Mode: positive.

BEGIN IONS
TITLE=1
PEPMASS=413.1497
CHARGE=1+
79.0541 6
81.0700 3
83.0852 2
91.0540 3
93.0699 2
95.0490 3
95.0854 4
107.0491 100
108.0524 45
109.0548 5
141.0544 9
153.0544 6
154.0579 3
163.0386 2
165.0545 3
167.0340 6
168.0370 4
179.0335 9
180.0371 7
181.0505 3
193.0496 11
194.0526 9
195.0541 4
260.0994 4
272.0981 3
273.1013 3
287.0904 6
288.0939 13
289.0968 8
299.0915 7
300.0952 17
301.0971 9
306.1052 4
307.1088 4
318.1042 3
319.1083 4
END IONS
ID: Fragments with one fitting formula: 107.0491 C7H7O+, 79.0541 C6H7+. It comes off at 361 s.

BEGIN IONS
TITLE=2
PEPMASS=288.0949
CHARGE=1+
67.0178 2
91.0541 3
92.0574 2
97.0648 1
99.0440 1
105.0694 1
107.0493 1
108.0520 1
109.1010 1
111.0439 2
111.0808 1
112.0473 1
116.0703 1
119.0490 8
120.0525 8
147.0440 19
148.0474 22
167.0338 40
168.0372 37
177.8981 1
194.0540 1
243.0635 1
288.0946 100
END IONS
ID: Composition C16H15O5+; not identified further. The selected precursor is its M+1 isotope peak. It comes off at 368 s.

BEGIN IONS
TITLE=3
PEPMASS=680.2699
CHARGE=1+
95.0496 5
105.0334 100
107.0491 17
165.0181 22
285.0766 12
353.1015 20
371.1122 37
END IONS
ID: Formula candidates: C36H42NO12+ (100% of fragment height). Fragments with one fitting formula: 107.0491 C7H7O+. It comes off at 379 s.

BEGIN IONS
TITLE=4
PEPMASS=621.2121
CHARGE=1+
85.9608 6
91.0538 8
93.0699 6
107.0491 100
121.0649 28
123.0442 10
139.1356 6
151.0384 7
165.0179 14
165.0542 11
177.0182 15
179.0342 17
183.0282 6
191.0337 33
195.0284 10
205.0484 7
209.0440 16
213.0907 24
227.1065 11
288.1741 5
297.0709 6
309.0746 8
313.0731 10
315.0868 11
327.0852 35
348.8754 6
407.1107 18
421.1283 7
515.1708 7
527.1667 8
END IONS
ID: Formula candidates: C37H33O9+ (93% of fragment height). Fragments with one fitting formula: 123.0442 C7H7O2+, 121.0649 C8H9O+, 107.0491 C7H7O+, 93.0699 C7H9+, 91.0538 C7H7+. It comes off at 380 s.

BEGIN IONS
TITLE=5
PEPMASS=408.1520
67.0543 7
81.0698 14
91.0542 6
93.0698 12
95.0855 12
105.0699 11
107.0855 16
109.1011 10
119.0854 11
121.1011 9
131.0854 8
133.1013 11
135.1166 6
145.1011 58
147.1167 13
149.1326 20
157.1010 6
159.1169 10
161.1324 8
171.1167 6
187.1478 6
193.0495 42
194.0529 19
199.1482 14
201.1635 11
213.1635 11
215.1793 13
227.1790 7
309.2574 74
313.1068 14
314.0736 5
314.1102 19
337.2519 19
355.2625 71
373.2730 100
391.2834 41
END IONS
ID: Best ion formula, uncertain: C24H23O6+. The selected precursor is its M+1 isotope peak. It comes off at 395 s.

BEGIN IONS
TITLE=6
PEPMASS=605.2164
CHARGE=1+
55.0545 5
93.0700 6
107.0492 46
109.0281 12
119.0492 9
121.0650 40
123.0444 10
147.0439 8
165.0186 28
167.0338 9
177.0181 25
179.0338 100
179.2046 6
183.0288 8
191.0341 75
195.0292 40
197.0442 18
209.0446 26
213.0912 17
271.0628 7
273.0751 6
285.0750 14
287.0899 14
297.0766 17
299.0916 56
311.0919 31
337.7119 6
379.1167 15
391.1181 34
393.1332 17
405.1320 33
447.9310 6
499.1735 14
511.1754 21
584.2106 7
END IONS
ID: Formula candidates: C37H33O8+ (100% of fragment height). Fragments with one fitting formula: 123.0444 C7H7O2+, 121.0650 C8H9O+, 107.0492 C7H7O+, 93.0700 C7H9+, 55.0545 C4H7+. It comes off at 402 s.

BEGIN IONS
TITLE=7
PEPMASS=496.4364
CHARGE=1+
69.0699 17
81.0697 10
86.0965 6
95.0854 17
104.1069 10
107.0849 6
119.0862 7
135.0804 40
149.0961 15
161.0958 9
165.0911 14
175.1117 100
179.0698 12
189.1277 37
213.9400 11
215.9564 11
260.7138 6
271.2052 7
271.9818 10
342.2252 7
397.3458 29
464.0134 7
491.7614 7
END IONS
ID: Formula candidates: C30H58NO4+ (78% of fragment height). Assuming C30H58NO4+: assigned ions: 397.3458 C28H45O+, 271.2052 C19H27O+, 189.1277 C13H17O+, 179.0698 C10H11O3+, 175.1117 C12H15O+, 165.0911 C10H13O2+, 161.0958 C11H13O+, 149.0961 C10H13O+, 135.0804 C9H11O+, 119.0862 C9H11+, 107.0849 C8H11+, 104.1069 C5H14NO+, 95.0854 C7H11+, 86.0965 C5H12N+, 81.0697 C6H9+, 69.0699 C5H9+. It comes off at 434 s.

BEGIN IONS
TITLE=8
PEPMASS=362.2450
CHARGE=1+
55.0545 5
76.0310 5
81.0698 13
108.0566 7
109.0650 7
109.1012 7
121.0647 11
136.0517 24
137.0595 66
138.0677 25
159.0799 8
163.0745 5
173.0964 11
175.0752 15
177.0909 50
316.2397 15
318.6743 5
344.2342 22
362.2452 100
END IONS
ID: Formula candidates: C20H32N3O3+ (97% of fragment height). If right, neutral C20H31N3O3, [M+H]+. Assuming C20H32N3O3+: assigned ions: 344.2342 C20H30N3O2+, 316.2397 C19H30N3O+, 177.0909 C11H13O2+, 175.0752 C11H11O2+, 173.0964 C12H13O+, 163.0745 C10H11O2+, 159.0799 C11H11O+, 137.0595 C8H9O2+, 121.0647 C8H9O+, 109.1012 C8H13+, 109.0650 C7H9O+, 81.0698 C6H9+, 55.0545 C4H7+. Mass differences fit H2O to 344.2342, CH2O2 to 316.2397. It comes off at 449 s.

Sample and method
Organism: Mus musculus
MS platform: Q Exactive
Dataset: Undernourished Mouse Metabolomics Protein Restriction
